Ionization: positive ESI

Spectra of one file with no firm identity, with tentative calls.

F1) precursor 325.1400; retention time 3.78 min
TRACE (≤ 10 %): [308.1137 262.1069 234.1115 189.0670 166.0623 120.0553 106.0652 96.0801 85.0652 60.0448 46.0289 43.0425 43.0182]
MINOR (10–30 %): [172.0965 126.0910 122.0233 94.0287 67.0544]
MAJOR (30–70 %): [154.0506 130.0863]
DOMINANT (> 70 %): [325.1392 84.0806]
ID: Small ions: 172.0965 C8H14NO3+, 130.0863 C6H12NO2+, 126.0910 C7H12NO+, 122.0233 C6H4NO2+, 120.0553 C6H6N3+, 94.0287 C5H4NO+, 85.0652 C5H9O+, 84.0806 C5H10N+, 67.0544 C5H7+, 60.0448 C2H6NO+, 43.0182 C2H3O+. Possible markers: 84.0806 (lysine or pipecolate immonium).

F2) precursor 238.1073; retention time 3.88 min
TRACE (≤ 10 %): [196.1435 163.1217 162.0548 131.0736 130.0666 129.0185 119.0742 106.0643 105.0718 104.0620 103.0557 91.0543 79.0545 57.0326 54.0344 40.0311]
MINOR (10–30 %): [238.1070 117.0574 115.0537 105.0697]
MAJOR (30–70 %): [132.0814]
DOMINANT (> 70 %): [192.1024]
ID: [M+H]+ of C12H15NO4; a weak lead is 2-[(2-methoxyacetyl)amino]-3-phenylpropanoic acid, COCC(=O)NC(Cc1ccccc1)C(=O)O or something close to it. Likely class: Carboxylic acids and derivatives. Confidence 0.50.
Peak assignments: m/z 238.1070 precursor | m/z 192.1024 C11H14NO2+ (CH2O2 lost) | m/z 132.0814 C9H10N+ | m/z 129.0185 C5H5O4+ | m/z 117.0574 C8H7N+• | m/z 115.0537 C9H7+ | m/z 106.0643 C7H8N+ | m/z 105.0697 C8H9+ | m/z 91.0543 C7H7+ | m/z 79.0545 C6H7+ | m/z 57.0326 C3H5O+ | m/z 54.0344 C3H4N+
Possible structures for C12H15NO4 [M+H]+ (probability): 2-[(2-methoxyacetyl)amino]-3-phenylpropanoic acid, COCC(=O)NC(Cc1ccccc1)C(=O)O 0.33 | N-lactoyl-phenylalanine, CC(O)C(=O)NC(Cc1ccccc1)C(=O)O 0.05 | other 0.62

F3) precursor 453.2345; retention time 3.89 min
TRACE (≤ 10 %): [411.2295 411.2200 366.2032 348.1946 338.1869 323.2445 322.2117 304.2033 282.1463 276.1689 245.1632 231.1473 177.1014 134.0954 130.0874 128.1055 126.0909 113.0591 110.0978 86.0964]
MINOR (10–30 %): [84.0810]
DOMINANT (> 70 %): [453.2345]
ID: Small ions: 126.0909 C7H12NO+, 86.0964 C5H12N+, 84.0810 C5H10N+. Possible markers: 86.0964 (leucine or isoleucine immonium), 84.0810 (lysine or pipecolate immonium).

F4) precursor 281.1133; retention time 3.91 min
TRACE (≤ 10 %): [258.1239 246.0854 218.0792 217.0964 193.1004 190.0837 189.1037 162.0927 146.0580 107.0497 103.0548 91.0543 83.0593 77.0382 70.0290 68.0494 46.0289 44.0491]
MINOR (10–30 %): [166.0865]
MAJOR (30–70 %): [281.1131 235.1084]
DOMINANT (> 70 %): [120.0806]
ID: [M+H]+ of C13H16N2O5; best candidate, uncertain: beta-aspartyl-phenylalanine, NC(CC(=O)NC(Cc1ccccc1)C(=O)O)C(=O)O. Confidence 0.57.
Peak assignments: m/z 281.1131 precursor | m/z 235.1084 C12H15N2O3+ (CH2O2 lost) | m/z 166.0865 C9H12NO2+ | m/z 120.0806 C8H10N+ | m/z 103.0548 C8H7+ | m/z 77.0382 C6H5+ | m/z 70.0290 C3H4NO+ | m/z 68.0494 C4H6N+ | m/z 46.0289 CH4NO+ | m/z 44.0491 C2H6N+
Possible structures for C13H16N2O5 [M+H]+ (probability): beta-aspartyl-phenylalanine, NC(CC(=O)NC(Cc1ccccc1)C(=O)O)C(=O)O 0.57 | Asp-Phe, NC(CC(=O)O)C(=O)NC(Cc1ccccc1)C(=O)O 0.05 | other 0.38

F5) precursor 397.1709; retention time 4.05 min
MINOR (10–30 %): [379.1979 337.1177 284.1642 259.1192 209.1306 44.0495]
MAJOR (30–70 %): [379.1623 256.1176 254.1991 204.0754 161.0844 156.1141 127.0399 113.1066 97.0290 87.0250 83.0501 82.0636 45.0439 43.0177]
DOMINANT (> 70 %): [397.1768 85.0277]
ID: Small ions: 44.0495 C2H6N+, 43.0177 C2H3O+.

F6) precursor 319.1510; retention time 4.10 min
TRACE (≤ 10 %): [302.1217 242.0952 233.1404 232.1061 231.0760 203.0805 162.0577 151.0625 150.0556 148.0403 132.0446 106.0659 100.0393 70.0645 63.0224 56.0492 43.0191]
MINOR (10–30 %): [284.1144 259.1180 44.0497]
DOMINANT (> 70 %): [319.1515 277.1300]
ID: Neutral losses: H2O + NH3 to 284.1144. Small ions: 100.0393 C4H6NO2+, 56.0492 C3H6N+, 44.0497 C2H6N+.

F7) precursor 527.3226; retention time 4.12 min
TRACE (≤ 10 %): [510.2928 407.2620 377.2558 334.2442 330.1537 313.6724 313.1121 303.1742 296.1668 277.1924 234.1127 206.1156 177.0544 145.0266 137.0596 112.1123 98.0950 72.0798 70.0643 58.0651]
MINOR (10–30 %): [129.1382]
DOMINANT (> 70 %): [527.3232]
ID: Likely formula C29H42N4O5 ([M+H]+, ion C29H43N4O5+). Confidence 0.89.
Peak assignments: m/z 527.3232 precursor | m/z 377.2558 C22H35NO4+• | m/z 303.1742 C22H23O+ | m/z 234.1127 C13H16NO3+ | m/z 177.0544 C10H9O3+ | m/z 137.0596 C8H9O2+ | m/z 129.1382 C7H17N2+ | m/z 112.1123 C7H14N+ | m/z 72.0798 C4H10N+ | m/z 70.0643 C4H8N+ | m/z 58.0651 C3H8N+

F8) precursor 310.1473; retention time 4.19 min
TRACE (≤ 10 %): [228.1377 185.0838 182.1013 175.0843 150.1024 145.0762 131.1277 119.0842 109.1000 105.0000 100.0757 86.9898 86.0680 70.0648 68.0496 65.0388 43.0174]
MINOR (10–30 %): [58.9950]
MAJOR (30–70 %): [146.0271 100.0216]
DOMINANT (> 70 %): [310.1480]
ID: Tentative formulas, best first: C16H24NO3S+, score 0.88. Top candidate: [M+H]+ of C16H23NO3S. Assuming C16H24NO3S+: assigned ions: 146.0271 C5H8NO2S+, 105.0000 C3H5O2S+, 100.0757 C5H10NO+, 100.0216 C4H6NS+, 86.9898 C3H3OS+, 68.0496 C4H6N+, 58.9950 C2H3S+, 43.0174 C2H3O+.
